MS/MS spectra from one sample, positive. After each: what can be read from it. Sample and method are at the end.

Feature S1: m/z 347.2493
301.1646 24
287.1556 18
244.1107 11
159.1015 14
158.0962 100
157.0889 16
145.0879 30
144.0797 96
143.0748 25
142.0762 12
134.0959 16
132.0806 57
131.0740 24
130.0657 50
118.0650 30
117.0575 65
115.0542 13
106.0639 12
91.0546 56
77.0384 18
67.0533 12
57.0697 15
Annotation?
Ion formula probably C24H31N2+. Elutes at 2.7 min.
Chance of each structure for C24H30N2 [M+H]+: 16% CC1=CC(C)(C)Nc2ccc(C3(C)CC(C)(C)Nc4ccccc43)cc21; 84% not listed
Annotated peaks: 158.0962 C11H12N+; 144.0797 C10H10N+; 134.0959 C9H12N+; 132.0806 C9H10N+; 130.0657 C9H8N+; 118.0650 C8H8N+; 115.0542 C9H7+; 106.0639 C7H8N+; 91.0546 C7H7+; 77.0384 C6H5+; 67.0533 C5H7+; 57.0697 C4H9+

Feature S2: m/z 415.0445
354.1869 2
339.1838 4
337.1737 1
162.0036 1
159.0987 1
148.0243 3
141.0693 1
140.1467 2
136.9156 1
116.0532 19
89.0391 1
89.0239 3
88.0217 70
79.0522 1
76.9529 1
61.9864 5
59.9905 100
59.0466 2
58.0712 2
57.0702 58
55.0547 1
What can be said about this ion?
Small ions: 57.0702 C4H9+. No confident formula. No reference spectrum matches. Elutes at 2.9 min.

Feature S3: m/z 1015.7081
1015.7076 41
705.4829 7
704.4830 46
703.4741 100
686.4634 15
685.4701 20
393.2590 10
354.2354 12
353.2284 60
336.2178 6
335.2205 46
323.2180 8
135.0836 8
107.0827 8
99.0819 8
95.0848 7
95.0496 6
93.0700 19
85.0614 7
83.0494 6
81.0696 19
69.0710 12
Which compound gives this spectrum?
Ion formula probably C57H100NaO13+. Elutes at 3.2 min.
Annotated peaks: 1015.7076 C57H100NaO13+ (precursor); 95.0848 C7H11+; 95.0496 C6H7O+; 93.0700 C7H9+; 83.0494 C5H7O+; 81.0696 C6H9+; 69.0710 C5H9+

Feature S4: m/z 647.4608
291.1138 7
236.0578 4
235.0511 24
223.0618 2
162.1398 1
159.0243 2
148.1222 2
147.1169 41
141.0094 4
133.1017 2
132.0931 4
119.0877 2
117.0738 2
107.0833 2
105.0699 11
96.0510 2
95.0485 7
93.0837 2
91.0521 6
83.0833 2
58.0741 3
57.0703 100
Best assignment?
[M+H]+ of C42H63O3P; best candidate, uncertain: Irgafos 168, CC(C)(C)c1ccc(OP(Oc2ccc(C(C)(C)C)cc2C(C)(C)C)Oc2ccc(C(C)(C)C)cc2C(C)(C)C)c(C(C)(C)C)c1. Likely class: Benzene and substituted derivatives. Elutes at 2.9 min.
Chance of each structure for C42H63O3P [M+H]+: 53% Irgafos 168, CC(C)(C)c1ccc(OP(Oc2ccc(C(C)(C)C)cc2C(C)(C)C)Oc2ccc(C(C)(C)C)cc2C(C)(C)C)c(C(C)(C)C)c1; 47% not listed
Annotated peaks: 147.1169 C11H15+; 105.0699 C8H9+; 57.0703 C4H9+

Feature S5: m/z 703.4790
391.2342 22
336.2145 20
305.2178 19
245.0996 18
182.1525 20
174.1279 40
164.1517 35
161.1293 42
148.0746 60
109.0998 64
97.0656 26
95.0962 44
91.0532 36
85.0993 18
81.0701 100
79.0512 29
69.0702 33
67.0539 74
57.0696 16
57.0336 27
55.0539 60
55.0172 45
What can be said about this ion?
Small ions: 85.0993 C6H13+, 81.0701 C6H9+, 69.0702 C5H9+, 57.0696 C4H9+, 57.0336 C3H5O+, 55.0539 C4H7+, 55.0172 C3H3O+. No confident formula. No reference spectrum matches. Elutes at 2.9 min.

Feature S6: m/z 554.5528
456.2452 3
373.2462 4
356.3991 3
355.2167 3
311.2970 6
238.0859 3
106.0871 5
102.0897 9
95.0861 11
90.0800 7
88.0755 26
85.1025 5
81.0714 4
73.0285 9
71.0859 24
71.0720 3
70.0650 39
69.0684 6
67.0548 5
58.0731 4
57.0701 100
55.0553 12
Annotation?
Ion formula probably C35H72NO3+. Elutes at 3.0 min.
Annotated peaks: 95.0861 C7H11+; 85.1025 C6H13+; 73.0285 C3H5O2+; 71.0859 C5H11+; 69.0684 C5H9+; 67.0548 C5H7+; 57.0701 C4H9+; 55.0553 C4H7+

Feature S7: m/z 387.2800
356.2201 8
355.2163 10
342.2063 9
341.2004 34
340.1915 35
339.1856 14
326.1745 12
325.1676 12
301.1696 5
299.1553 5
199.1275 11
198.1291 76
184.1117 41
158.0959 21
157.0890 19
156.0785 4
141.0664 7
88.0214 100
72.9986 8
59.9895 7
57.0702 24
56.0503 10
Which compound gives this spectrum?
Small ions: 57.0702 C4H9+, 56.0503 C3H6N+. No confident formula. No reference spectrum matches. Elutes at 2.7 min.

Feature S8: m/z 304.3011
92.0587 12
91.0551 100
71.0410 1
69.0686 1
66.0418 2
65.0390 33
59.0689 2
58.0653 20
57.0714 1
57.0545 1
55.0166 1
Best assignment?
Likely Benzododecinium, CCCCCCCCCCCC[N+](C)(C)Cc1ccccc1 or a close isomer (C21H38N, [M]+). A better scan would help confirm this. Elutes at 2.5 min.
Chance of each structure for C21H38N [M]+: 74% Benzododecinium, CCCCCCCCCCCC[N+](C)(C)Cc1ccccc1; 26% not listed
Annotated peaks: 91.0551 C7H7+; 65.0390 C5H5+; 58.0653 C3H8N+

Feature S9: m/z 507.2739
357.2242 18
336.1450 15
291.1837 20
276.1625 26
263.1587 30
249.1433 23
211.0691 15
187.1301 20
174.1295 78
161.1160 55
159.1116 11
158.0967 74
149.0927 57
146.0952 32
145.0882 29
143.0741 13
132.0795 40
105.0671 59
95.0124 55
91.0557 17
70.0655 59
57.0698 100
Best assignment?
Small ions: 158.0967 C11H12N+, 70.0655 C4H8N+, 57.0698 C4H9+. No confident formula. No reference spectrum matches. Elutes at 2.6 min.

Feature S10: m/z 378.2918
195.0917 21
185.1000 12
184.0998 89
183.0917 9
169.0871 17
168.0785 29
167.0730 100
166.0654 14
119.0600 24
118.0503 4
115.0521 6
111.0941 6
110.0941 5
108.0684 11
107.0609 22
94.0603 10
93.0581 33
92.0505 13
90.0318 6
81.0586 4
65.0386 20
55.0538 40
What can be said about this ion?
Small ions: 65.0386 C5H5+, 55.0538 C4H7+. No confident formula. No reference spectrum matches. Elutes at 2.5 min.

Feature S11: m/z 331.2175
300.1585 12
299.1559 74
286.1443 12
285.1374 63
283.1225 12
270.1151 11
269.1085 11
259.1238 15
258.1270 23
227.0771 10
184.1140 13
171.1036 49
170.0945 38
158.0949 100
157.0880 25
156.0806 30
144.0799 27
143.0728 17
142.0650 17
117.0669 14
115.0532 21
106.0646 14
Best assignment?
[M]+ of C23H27N2; best candidate, uncertain: CN1C(=CC2=[N+](C)c3ccccc3C2(C)C)C(C)(C)c2ccccc21. Elutes at 2.5 min.
Chance of each structure for C23H27N2 [M]+: 59% CN1C(=CC2=[N+](C)c3ccccc3C2(C)C)C(C)(C)c2ccccc21; 41% not listed
Annotated peaks: 259.1238 C18H15N2+; 258.1270 C19H16N+; 170.0945 C12H12N+; 158.0949 C11H12N+; 156.0806 C11H10N+; 144.0799 C10H10N+; 142.0650 C10H8N+; 115.0532 C9H7+; 106.0646 C7H8N+

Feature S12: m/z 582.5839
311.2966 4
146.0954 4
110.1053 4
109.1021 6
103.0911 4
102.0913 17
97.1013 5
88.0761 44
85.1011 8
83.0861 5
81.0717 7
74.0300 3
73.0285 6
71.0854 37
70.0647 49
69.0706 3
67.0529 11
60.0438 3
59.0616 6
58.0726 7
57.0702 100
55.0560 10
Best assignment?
Small ions: 109.1021 C8H13+, 88.0761 C4H10NO+, 85.1011 C6H13+, 83.0861 C6H11+, 73.0285 C3H5O2+, 71.0854 C5H11+, 70.0647 C4H8N+, 59.0616 C2H7N2+, 57.0702 C4H9+. Formula candidates: C37H76NO3+ 0.46. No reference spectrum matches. Elutes at 2.6 min.

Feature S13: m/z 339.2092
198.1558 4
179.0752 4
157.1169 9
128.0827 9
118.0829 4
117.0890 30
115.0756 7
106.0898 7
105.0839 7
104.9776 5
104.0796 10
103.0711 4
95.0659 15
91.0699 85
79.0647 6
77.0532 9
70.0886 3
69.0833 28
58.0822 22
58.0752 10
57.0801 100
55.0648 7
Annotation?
Ion formula probably C21H27N2O2+. A better scan would help confirm this. Some main peaks are unassigned, so the spectrum may be mixed. Elutes at 2.5 min.

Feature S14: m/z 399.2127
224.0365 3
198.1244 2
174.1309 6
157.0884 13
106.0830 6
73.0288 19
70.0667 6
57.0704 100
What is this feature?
Small ions: 73.0288 C3H5O2+, 57.0704 C4H9+. No confident formula. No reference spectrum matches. Elutes at 2.8 min.

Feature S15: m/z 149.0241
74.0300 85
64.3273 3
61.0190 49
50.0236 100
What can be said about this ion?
Ion formula probably C8H5O3+. A better scan would help confirm this. Some main peaks are unassigned, so the spectrum may be mixed. Elutes at 2.5 min.

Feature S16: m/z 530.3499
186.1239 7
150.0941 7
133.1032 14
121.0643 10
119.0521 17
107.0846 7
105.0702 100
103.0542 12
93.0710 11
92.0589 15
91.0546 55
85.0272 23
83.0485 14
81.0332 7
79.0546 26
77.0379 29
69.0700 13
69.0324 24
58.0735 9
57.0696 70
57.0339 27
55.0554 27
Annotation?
Formula candidates: C28H52NO6S+ 0.55. The first would be C28H51NO6S as [M+H]+. If C28H52NO6S+: assigned ions: 150.0941 C6H16NOS+, 133.1032 C7H17S+, 121.0643 C8H9O+, 119.0521 C5H11OS+, 107.0846 C8H11+, 105.0702 C8H9+, 103.0542 C8H7+, 93.0710 C7H9+, 91.0546 C7H7+, 85.0272 C4H5O2+, 83.0485 C5H7O+, 81.0332 C5H5O+, 79.0546 C6H7+, 77.0379 C6H5+, 69.0700 C5H9+, 69.0324 C4H5O+, 57.0696 C4H9+, 57.0339 C3H5O+, 55.0554 C4H7+. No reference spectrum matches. Elutes at 2.6 min.

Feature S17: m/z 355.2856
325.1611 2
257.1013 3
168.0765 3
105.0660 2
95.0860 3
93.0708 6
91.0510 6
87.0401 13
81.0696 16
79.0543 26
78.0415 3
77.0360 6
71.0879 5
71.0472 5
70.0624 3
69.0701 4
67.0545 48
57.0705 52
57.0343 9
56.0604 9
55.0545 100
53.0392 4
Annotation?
Likely formula C21H38O4 ([M+H]+, ion C21H39O4+). Elutes at 2.4 min.
Annotated peaks: 93.0708 C7H9+; 81.0696 C6H9+; 79.0543 C6H7+; 69.0701 C5H9+; 67.0545 C5H7+; 57.0705 C4H9+; 57.0343 C3H5O+; 55.0545 C4H7+; 53.0392 C4H5+

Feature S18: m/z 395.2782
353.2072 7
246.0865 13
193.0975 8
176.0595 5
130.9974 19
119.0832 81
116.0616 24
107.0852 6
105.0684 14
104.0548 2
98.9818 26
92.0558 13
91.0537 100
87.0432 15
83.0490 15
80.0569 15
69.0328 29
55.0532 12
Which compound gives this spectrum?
Likely formula C23H38O5 ([M+H]+, ion C23H39O5+). A better scan would help confirm this. Elutes at 2.4 min.
Chance of each structure for C23H38O5 [M+H]+: 18% Gemeprost, CCCCC(C)(C)C(O)C=CC1C(O)CC(=O)C1CCCCC=CC(=O)OC; 82% not listed
Annotated peaks: 130.9974 C4H3O5+; 107.0852 C8H11+; 105.0684 C8H9+; 91.0537 C7H7+; 87.0432 C4H7O2+; 83.0490 C5H7O+; 69.0328 C4H5O+; 55.0532 C4H7+

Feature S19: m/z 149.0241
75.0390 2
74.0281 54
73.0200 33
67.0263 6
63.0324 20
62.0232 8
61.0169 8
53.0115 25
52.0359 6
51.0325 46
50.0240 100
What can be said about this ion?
Ion formula probably C8H5O3+. Some main peaks are unassigned, so the spectrum may be mixed. Elutes at 2.5 min.

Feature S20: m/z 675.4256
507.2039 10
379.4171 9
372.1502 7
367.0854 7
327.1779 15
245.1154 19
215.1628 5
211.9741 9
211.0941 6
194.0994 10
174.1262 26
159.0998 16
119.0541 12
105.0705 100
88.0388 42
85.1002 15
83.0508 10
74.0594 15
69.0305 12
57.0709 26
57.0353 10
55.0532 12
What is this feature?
Small ions: 88.0388 C3H6NO2+, 85.1002 C6H13+, 74.0594 C3H8NO+, 57.0709 C4H9+, 55.0532 C4H7+. No confident formula. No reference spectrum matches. Elutes at 3.2 min.

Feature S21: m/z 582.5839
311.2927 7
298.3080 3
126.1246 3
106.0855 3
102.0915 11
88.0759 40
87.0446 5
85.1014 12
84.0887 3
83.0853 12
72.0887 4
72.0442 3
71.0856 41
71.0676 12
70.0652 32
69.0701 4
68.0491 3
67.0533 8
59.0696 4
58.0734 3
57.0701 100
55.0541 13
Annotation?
Small ions: 88.0759 C4H10NO+, 85.1014 C6H13+, 83.0853 C6H11+, 71.0856 C5H11+, 70.0652 C4H8N+, 57.0701 C4H9+, 55.0541 C4H7+. Formula candidates: C37H76NO3+ 0.32. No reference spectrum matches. Elutes at 3.0 min.

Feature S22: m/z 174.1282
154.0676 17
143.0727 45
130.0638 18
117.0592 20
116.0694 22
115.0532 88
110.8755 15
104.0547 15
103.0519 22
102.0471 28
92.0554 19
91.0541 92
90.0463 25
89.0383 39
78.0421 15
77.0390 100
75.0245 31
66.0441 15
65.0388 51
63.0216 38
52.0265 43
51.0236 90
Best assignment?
[M+H]+ of C12H15N; best candidate, uncertain: 2,2,4-Trimethyl-1,2-dihydroquinoline, CC1=CC(C)(C)Nc2ccccc21. Elutes at 2.8 min.
Chance of each structure for C12H15N [M+H]+: 55% 2,2,4-Trimethyl-1,2-dihydroquinoline, CC1=CC(C)(C)Nc2ccccc21; 45% not listed
Annotated peaks: 130.0638 C9H8N+; 115.0532 C9H7+; 91.0541 C7H7+; 89.0383 C7H5+; 77.0390 C6H5+; 65.0388 C5H5+; 63.0216 C5H3+; 51.0236 C4H3+

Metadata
Organism or sample type: Antarctic bacteria
Mass spectrometer: Agilent QTOF
Run details: medium: ISP4
Data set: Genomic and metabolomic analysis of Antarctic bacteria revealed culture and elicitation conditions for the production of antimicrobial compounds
Keywords: Metabolome, Antarctic, Bacteria
MassIVE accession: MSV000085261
